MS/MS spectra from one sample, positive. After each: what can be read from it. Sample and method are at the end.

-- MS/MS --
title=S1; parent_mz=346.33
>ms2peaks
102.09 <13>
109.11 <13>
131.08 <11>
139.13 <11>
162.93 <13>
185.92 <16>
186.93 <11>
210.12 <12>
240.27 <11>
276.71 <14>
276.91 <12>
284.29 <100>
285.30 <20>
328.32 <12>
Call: Best ion formula, uncertain: C20H44NO3+. This scan alone may not settle the call. Retention time: 4.7 min.

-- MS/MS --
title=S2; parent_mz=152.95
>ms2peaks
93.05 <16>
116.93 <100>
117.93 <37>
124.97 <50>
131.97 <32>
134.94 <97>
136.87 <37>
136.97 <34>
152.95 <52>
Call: Reads as inorganic or metal-containing ion. This scan alone may not settle the call. Retention time: 4.0 min.

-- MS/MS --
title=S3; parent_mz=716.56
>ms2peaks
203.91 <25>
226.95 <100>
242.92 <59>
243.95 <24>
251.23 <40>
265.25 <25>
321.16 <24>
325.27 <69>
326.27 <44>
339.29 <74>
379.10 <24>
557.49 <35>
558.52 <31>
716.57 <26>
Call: Best ion formula, uncertain: C40H79NO7P+. Retention time: 13.0 min.

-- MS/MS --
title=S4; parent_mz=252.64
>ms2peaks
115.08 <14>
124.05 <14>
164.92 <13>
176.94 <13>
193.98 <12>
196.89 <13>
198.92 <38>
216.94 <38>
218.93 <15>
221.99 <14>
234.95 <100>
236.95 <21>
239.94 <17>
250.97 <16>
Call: Reads as inorganic or metal-containing ion. Retention time: 4.5 min.

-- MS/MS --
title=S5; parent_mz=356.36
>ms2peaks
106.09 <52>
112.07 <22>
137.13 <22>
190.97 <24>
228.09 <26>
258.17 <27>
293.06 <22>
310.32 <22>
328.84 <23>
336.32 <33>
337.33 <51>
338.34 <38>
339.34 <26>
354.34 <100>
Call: Best ion formula, uncertain: C22H46NO2+. This scan alone may not settle the call. Retention time: 5.8 min.

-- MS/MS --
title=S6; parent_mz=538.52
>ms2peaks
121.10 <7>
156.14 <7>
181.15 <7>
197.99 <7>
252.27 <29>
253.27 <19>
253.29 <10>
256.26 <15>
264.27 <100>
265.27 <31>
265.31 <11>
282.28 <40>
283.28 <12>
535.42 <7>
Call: A weak lead: Cer 34:1;O2, C34H67NO3, [M+H]+. Retention time: 10.9 min.

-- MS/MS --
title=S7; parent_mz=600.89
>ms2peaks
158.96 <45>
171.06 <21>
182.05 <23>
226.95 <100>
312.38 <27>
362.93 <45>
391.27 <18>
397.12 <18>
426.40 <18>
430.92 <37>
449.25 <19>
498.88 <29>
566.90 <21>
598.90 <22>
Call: Reads as inorganic or metal-containing ion. Retention time: 13.1 min.

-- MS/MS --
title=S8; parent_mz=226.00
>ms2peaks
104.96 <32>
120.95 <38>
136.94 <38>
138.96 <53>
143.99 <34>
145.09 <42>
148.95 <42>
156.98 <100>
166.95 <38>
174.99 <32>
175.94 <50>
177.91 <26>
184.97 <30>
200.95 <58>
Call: Reads as inorganic or metal-containing ion. Retention time: 4.2 min.

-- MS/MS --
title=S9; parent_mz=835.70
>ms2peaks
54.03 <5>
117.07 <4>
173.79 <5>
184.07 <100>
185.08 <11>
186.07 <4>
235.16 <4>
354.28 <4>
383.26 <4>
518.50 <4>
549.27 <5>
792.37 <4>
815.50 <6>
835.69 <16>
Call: A weak lead: PC 38:0, C46H92NO8P, [M+NH4]+. This scan alone may not settle the call. Retention time: 7.4 min.

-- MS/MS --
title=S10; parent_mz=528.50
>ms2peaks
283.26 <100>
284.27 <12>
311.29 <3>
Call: Best ion formula, uncertain: C32H66NO4+. This scan alone may not settle the call. Retention time: 8.8 min.

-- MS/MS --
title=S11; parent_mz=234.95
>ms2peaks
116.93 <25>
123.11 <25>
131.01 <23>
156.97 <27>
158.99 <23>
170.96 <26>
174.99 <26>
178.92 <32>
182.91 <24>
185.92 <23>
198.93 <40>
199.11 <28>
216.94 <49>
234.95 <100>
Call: Reads as inorganic or metal-containing ion. Retention time: 3.9 min.

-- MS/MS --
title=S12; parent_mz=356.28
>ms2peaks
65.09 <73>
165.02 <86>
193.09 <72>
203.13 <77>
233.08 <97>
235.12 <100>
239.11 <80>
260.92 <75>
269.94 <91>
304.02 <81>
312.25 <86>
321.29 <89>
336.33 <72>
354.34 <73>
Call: Best ion formula, uncertain: C18H39NNaO4+. This ion alone may not settle the call. Retention time: 4.6 min.

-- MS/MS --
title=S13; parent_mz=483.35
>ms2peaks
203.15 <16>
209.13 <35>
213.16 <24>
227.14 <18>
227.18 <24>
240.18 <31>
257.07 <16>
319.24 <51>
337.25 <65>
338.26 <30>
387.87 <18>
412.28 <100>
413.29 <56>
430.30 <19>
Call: Tentatively glycocholic acid, CC(CCC(=O)NCC(=O)O)C1CCC2C3C(O)CC4CC(O)CCC4(C)C3CC(O)C12C or a related isomer (C26H43NO6, [M+NH4]+). Retention time: 4.8 min.

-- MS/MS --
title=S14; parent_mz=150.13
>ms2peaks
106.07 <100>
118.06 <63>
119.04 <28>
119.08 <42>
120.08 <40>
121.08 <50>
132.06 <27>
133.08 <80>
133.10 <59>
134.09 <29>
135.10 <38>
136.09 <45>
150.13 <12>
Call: Best ion formula, uncertain: C10H16N+. Retention time: 11.9 min.

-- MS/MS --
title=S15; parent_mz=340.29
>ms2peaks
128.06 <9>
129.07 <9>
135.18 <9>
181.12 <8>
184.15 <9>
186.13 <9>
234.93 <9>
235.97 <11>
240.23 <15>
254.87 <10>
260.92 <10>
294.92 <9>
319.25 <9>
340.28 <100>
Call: Best ion formula, uncertain: C20H38NO3+. This scan alone may not settle the call. Retention time: 5.2 min.

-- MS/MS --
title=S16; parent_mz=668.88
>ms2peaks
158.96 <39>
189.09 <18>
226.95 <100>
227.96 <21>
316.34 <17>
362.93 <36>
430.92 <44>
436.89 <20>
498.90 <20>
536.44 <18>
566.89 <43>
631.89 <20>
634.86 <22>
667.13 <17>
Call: Reads as inorganic or metal-containing ion. Retention time: 13.1 min.

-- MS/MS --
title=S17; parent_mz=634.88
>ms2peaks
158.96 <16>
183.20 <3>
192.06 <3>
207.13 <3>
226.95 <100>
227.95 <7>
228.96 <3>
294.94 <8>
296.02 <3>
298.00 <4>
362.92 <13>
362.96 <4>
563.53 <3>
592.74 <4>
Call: Reads as inorganic or metal-containing ion. Retention time: 12.0 min.

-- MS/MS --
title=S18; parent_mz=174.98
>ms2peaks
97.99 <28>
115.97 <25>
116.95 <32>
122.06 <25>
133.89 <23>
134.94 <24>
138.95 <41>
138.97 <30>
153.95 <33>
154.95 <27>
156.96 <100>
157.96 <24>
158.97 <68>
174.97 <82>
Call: Reads as inorganic or metal-containing ion. Retention time: 4.6 min.

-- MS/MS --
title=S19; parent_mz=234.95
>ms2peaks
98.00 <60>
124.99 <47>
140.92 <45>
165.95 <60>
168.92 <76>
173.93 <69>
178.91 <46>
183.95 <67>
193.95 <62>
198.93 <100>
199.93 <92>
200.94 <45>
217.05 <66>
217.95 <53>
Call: Reads as inorganic or metal-containing ion. Retention time: 4.3 min.

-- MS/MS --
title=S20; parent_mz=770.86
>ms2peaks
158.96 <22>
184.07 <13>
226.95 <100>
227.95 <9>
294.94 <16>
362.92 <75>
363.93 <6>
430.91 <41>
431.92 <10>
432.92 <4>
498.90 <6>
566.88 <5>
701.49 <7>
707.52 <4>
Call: Probably not a sample metabolite as such: salt cluster ion, C11H7O18F6Na10+. Retention time: 13.2 min.

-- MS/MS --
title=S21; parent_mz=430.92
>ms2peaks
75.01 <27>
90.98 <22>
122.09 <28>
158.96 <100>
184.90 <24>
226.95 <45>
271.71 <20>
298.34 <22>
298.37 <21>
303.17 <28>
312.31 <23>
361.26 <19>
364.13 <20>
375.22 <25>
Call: Reads as inorganic or metal-containing ion. This scan alone may not settle the call. Retention time: 11.0 min.

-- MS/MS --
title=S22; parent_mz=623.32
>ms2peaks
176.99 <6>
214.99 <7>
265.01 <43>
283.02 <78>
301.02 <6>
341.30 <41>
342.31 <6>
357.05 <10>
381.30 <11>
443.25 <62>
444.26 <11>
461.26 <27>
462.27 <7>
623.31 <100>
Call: Likely the lipid LPI 18:0 (C27H53O12P, [M+Na]+). Retention time: 6.7 min.

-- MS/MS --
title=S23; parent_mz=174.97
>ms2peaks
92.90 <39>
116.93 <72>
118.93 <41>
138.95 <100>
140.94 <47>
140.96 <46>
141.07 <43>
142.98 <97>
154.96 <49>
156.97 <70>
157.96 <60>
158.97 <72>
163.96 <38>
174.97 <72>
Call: Reads as inorganic or metal-containing ion. Retention time: 3.9 min.

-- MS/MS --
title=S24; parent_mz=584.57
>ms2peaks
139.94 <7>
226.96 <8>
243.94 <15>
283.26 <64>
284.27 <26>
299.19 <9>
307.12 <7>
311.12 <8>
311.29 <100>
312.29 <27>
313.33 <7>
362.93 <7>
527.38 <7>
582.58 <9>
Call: Best ion formula, uncertain: C36H74NO4+. This scan alone may not settle the call. Retention time: 11.1 min.

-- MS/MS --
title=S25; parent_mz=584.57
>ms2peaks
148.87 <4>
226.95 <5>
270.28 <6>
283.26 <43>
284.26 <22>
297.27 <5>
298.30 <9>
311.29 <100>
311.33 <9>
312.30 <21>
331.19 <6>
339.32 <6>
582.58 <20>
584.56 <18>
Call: Best ion formula, uncertain: C36H74NO4+. This scan alone may not settle the call. Retention time: 10.6 min.

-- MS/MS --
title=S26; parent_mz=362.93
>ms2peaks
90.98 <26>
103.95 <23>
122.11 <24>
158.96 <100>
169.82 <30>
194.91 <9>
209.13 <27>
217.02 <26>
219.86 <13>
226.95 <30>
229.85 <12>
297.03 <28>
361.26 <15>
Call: Reads as inorganic or metal-containing ion. Retention time: 12.5 min.

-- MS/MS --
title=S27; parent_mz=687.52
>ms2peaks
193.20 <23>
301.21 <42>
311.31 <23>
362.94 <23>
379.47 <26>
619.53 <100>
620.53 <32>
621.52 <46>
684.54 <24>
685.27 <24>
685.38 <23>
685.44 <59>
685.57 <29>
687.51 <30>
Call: Reads as inorganic or metal-containing ion. This scan alone may not settle the call. Retention time: 10.7 min.

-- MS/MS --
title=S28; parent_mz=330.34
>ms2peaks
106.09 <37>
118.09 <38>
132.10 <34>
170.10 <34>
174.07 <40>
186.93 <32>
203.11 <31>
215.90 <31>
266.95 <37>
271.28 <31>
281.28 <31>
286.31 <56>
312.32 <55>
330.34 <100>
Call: Best ion formula, uncertain: C20H44NO2+. This scan alone may not settle the call. Retention time: 5.4 min.

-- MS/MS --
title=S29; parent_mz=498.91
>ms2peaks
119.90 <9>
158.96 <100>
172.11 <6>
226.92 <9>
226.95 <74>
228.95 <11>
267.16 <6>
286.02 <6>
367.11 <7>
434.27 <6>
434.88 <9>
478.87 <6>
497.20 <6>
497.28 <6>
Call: Reads as inorganic or metal-containing ion. This scan alone may not settle the call. Retention time: 12.5 min.

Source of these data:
Study organism: Bryozoan and Tunicates
Mass spectrometer: maXis
Study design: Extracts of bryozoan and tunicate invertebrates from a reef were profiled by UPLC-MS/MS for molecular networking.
Preparation in this study: Invertebrate extracts analysed by UPLC-MS/MS on a maXis instrument.
Material: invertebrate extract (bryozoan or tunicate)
Method: UPLC-MS/MS, maXis
Data set: Moorea Reef Invertebrate Interactions UPLC MS/MS
Keywords: SILAC, Yeast
